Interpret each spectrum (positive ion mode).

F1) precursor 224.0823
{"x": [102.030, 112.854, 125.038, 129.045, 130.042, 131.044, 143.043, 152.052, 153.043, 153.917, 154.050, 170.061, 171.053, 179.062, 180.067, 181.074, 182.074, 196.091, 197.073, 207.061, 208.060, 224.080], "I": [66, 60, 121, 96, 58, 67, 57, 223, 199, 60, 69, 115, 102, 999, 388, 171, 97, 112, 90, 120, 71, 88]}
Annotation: The ion is C13H10N3O+. A better scan would help confirm this. It comes off at 261 s.

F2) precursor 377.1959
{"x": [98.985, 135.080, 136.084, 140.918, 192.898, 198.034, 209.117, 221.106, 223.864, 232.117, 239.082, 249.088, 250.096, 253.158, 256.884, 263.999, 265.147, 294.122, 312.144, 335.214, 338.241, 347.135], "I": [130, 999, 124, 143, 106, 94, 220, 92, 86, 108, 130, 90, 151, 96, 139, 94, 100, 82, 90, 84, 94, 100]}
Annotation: Likely Bisphenol A bis(2,3-dihydroxypropyl) ether, CC(C)(c1ccc(OCC(O)CO)cc1)c1ccc(OCC(O)CO)cc1 (C21H28O6, [M+H]+). (p = 0.83). It comes off at 274 s.
Structure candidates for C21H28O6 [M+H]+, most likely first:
- Bisphenol A bis(2,3-dihydroxypropyl) ether, CC(C)(c1ccc(OCC(O)CO)cc1)c1ccc(OCC(O)CO)cc1 (0.83)
- none of these (0.17)
Peak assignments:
- 135.080: C9H11O+
- 209.117: C12H17O3+ from *C(C)(C)c1ccc(OCC(O)CO)cc1
- 253.158: C18H21O+ (C3H8O5 lost)

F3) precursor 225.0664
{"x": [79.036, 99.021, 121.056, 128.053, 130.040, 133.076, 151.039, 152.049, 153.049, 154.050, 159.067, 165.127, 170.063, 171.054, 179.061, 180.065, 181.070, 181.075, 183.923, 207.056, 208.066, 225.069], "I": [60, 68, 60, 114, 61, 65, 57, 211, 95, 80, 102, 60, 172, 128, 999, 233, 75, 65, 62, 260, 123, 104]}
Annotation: [M+H]+ of C13H8N2O2; best candidate, uncertain: phenazine-1-carboxylic acid, O=C(O)c1cccc2nc3ccccc3nc12. Likely class: Diazanaphthalenes. (p = 0.62). It comes off at 285 s.
Structure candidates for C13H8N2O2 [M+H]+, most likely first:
- phenazine-1-carboxylic acid, O=C(O)c1cccc2nc3ccccc3nc12 (0.62)
- none of these (0.38)
Peak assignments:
- 152.049: C11H6N+ (C2H3NO2 lost)
- 171.054: C10H7N2O+ (C3H2O lost)
- 179.061: C12H7N2+ (CH2O2 lost)
- 181.075: C12H9N2+ (CO2 lost)
- 207.056: C13H7N2O+ (H2O lost)

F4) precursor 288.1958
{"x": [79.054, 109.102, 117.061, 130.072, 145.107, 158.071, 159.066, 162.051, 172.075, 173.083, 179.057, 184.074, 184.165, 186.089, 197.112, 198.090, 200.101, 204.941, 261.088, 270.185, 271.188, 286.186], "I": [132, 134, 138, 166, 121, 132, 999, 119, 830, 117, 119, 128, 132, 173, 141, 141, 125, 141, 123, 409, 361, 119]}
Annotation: The ion is C18H26NO2+. Much of the strong signal is not assigned to this ion. It comes off at 289 s.

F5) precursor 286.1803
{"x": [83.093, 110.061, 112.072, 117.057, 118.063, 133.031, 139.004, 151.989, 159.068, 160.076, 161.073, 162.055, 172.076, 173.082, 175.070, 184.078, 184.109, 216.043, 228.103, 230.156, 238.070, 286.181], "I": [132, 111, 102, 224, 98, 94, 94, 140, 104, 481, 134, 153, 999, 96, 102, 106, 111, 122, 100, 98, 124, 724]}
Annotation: Ion C18H24NO2+, likely [M+H]+ of C18H23NO2; structure open. (p = 0.81). It comes off at 298 s.
Peak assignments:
- 117.057: C8H7N+•
- 159.068: C10H9NO+•
- 160.076: C10H10NO+ (C8H14O lost)
- 162.055: C9H8NO2+ (C9H16 lost)
- 172.076: C11H10NO+ (C7H14O lost)
- 228.103: C14H14NO2+ (C4H10 lost)
- 286.181: C18H24NO2+ precursor

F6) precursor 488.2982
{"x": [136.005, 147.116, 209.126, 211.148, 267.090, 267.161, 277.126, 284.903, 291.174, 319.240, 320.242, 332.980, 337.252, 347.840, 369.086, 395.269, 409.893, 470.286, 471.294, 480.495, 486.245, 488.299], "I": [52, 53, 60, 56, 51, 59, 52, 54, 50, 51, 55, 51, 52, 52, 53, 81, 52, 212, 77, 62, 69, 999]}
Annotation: Best ion formula, uncertain: C26H43NNaO6+. It comes off at 302 s.

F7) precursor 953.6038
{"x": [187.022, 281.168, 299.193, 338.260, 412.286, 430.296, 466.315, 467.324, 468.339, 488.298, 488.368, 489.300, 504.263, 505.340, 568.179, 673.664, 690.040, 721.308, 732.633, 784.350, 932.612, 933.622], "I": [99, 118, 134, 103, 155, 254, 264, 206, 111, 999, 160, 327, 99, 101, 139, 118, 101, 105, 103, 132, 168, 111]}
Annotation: The ion is C52H86N2NaO12+. A better scan would help confirm this. (p = 0.97). It comes off at 306 s.
Peak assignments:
- 299.193: C13H28N2NaO4+
- 338.260: C24H34O+•
- 488.368: C28H51NNaO4+
- 732.633: C49H82NO3+

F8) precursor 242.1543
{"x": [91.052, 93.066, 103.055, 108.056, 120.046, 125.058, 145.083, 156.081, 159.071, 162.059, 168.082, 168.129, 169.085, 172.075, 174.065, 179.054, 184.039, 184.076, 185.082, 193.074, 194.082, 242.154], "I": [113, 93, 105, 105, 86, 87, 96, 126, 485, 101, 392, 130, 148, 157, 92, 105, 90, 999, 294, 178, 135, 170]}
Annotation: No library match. Formula: undetermined. Fragments with one fitting formula: 156.081 C11H10N+, 103.055 C8H7+. It comes off at 313 s.

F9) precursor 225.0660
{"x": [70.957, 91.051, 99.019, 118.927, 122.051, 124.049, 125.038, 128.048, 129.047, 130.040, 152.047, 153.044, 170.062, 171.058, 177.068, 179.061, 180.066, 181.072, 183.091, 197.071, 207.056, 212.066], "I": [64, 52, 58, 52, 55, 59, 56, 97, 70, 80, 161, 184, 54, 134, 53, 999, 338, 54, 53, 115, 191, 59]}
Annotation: [M+H]+ of C13H8N2O2; best candidate, uncertain: phenazine-1-carboxylic acid, O=C(O)c1cccc2nc3ccccc3nc12. Likely class: Diazanaphthalenes. (p = 0.62). It comes off at 318 s.
Structure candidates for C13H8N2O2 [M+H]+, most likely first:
- phenazine-1-carboxylic acid, O=C(O)c1cccc2nc3ccccc3nc12 (0.62)
- phenazine-2-carboxylic acid, O=C(O)c1ccc2nc3ccccc3nc2c1 (0.04)
- none of these (0.34)
Peak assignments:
- 99.019: C3H3N2O2+ (C10H6 lost)
- 128.048: C9H6N+ (C4H3NO2 lost)
- 179.061: C12H7N2+ (CH2O2 lost)
- 197.071: C12H9N2O+ (CO lost)
- 207.056: C13H7N2O+ (H2O lost)

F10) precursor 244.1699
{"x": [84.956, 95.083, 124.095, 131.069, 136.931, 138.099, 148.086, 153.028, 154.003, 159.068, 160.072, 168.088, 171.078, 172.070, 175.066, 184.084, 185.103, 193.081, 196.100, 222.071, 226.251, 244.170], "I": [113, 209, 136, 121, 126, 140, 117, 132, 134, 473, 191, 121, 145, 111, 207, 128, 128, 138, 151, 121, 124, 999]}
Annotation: Best ion formula, uncertain: C16H22NO+. Much of the strong signal is not assigned to this ion. It comes off at 358 s.

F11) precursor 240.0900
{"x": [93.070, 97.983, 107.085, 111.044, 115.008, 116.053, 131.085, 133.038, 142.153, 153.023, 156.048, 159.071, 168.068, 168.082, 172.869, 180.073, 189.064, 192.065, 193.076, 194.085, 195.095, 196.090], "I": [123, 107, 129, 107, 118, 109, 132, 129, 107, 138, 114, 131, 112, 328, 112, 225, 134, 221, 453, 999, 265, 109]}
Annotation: Best ion formula, uncertain: C8H18NO5S+. (p = 0.57). It comes off at 362 s.
Peak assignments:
- 93.070: C7H9+ (CH9NO5S lost)
- 107.085: C8H11+ (H7NO5S lost)
- 111.044: C6H7O2+ (C2H11NO3S lost)
- 116.053: C5H10NS+ (C3H8O5 lost)
- 153.023: C7H7NOS+•
- 156.048: C7H10NOS+ (CH8O4 lost)
- 168.068: C5H14NO3S+ (C3H4O2 lost)
- 194.085: C7H16NO3S+ (CH2O2 lost)

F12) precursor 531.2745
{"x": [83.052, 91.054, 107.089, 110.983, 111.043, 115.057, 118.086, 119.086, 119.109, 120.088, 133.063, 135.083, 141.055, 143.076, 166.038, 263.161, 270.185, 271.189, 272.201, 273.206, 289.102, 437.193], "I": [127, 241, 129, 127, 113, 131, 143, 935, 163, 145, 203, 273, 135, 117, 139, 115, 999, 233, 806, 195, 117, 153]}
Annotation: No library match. Formula: undetermined. Fragments with one fitting formula: 119.086 C9H11+, 118.086 C5H12NO2+. It comes off at 372 s.

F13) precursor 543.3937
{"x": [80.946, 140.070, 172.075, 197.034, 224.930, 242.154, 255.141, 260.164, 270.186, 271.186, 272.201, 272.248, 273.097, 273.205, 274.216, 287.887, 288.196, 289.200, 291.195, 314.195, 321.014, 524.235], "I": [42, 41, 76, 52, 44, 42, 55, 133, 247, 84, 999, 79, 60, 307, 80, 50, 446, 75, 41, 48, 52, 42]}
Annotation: Best ion formula, uncertain: C36H51N2O2+. A better scan would help confirm this. (p = 0.76). It comes off at 376 s.
Peak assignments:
- 140.070: C7H10NO2+
- 172.075: C11H10NO+
- 242.154: C16H20NO+
- 260.164: C16H22NO2+
- 270.186: C18H24NO+
- 272.201: C18H26NO+
- 274.216: C18H28NO+
- 288.196: C18H26NO2+

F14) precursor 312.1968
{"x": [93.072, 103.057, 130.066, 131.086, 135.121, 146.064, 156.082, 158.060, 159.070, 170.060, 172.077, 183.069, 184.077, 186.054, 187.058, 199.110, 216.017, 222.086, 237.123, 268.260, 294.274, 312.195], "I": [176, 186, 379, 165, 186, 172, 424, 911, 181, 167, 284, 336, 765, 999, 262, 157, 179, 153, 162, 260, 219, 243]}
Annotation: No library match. Formula: undetermined. Fragments with one fitting formula: 131.086 C10H11+, 130.066 C9H8N+. Often a marker: 130.066 (indole methylene); isomers are possible. It comes off at 380 s.

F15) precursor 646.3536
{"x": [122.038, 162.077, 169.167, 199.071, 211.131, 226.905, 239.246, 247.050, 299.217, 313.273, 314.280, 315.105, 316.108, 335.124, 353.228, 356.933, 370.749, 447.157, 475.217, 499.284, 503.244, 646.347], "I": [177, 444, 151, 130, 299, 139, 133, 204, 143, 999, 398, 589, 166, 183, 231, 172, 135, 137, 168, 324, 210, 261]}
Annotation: Best ion formula, uncertain: C30H54NaO13+. The selected precursor is its M+1 isotope peak. (p = 0.56). It comes off at 381 s.

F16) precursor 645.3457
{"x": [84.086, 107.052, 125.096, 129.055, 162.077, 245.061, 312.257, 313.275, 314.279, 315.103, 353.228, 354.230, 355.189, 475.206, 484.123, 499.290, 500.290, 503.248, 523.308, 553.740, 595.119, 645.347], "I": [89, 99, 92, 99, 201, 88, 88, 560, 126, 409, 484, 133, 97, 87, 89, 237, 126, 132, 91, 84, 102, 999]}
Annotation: Best ion formula, uncertain: C30H54NaO13+. (p = 0.72). It comes off at 382 s.
Peak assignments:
- 125.096: C8H13O+
- 129.055: C6H9O3+
- 313.275: C19H37O3+
- 645.347: C30H54NaO13+ precursor

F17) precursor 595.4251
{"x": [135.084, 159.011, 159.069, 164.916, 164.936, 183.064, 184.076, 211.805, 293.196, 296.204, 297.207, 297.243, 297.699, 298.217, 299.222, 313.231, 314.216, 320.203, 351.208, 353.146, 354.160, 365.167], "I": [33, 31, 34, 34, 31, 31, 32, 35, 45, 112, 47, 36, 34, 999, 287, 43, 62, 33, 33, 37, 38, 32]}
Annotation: Best ion formula, uncertain: C40H55N2O2+. A better scan would help confirm this. (p = 0.79). It comes off at 395 s.
Peak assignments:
- 298.217: C20H28NO+

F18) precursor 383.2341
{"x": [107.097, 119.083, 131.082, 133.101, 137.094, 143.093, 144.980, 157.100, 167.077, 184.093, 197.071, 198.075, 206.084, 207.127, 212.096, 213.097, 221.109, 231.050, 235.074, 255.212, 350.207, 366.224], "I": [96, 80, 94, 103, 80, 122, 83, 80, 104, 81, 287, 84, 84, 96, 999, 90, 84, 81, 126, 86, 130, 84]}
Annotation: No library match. Formula: undetermined. Fragments with one fitting formula: 133.101 C10H13+. It comes off at 397 s.

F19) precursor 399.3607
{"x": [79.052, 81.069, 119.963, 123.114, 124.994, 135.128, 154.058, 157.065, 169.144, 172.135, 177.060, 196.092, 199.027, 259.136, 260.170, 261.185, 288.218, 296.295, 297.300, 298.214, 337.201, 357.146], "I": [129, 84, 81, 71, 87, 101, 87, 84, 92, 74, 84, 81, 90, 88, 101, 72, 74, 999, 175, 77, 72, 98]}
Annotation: Ion C23H47N2O3+, likely [M+H]+ of C23H46N2O3; structure open. A better scan would help confirm this. (p = 0.83). It comes off at 412 s.
Structure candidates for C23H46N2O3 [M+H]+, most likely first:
- pendecamaine, CCCCCCCCCCCCCCCC(=O)NCCC[N+](C)(C)CC(=O)[O-] (0.40)
- none of these (0.60)
Peak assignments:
- 81.069: C6H9+
- 296.295: C19H38NO+ (C4H9NO2 lost)

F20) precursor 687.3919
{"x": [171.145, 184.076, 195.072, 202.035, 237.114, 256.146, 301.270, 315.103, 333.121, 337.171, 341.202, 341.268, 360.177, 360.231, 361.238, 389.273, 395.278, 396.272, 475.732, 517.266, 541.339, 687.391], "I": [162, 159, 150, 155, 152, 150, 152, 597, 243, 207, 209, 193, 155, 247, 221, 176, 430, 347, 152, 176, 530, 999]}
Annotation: Best ion formula, uncertain: C33H60NaO13+. A better scan would help confirm this. (p = 0.82). It comes off at 435 s.
Peak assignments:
- 237.114: C13H17O4+
- 256.146: C17H20O2+•
- 360.231: C22H32O4+•
- 361.238: C22H33O4+
- 517.266: C25H41O11+ (C8H19NaO2 lost)
- 541.339: C29H49O9+ (C4H11NaO4 lost)
- 687.391: C33H60NaO13+ precursor

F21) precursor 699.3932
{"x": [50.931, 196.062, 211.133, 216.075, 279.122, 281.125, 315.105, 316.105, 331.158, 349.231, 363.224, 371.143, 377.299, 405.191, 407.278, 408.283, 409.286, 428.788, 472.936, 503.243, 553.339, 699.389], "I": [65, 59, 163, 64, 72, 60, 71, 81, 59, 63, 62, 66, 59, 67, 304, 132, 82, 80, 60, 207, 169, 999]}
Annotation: Ion C34H60NaO13+, likely [M+Na]+ of C34H60O13; structure open. Likely class: Fatty Acyls. A better scan would help confirm this. (p = 0.90). It comes off at 440 s.
Structure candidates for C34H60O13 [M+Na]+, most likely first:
- CCCCCCCC=CC(CC(=O)O)OC(=O)CC(CCCCCCC)OC1OC(C)C(O)C(O)C1OC1OC(C)C(O)C(O)C1O (in silico) (0.10)
- none of these (0.90)
Peak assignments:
- 211.133: C12H19O3+
- 216.075: C11H13NaO3+•
- 281.125: C11H21O8+
- 331.158: C12H27O10+
- 377.299: C22H42NaO3+
- 405.191: C20H30NaO7+
- 503.243: C22H40NaO11+ (C12H20O2 lost)
- 553.339: C30H49O9+ (C4H11NaO4 lost)
- 699.389: C34H60NaO13+ precursor

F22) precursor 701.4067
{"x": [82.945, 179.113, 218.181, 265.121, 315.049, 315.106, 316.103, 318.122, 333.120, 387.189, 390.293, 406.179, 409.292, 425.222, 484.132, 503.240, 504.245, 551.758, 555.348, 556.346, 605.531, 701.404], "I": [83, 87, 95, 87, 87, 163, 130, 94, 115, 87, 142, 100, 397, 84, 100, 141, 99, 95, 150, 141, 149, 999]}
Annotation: The ion is C34H62NaO13+. A better scan would help confirm this. It comes off at 457 s.

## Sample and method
Organism or sample type: Pseudomonas aeruginosa
Acquired on: maXis
Run details: treatment: no bicarbonate (control); strain: PAO1
Title: Bicarbonate and Pseudomonas 3D
Tags: 3D Microbial culture
Repository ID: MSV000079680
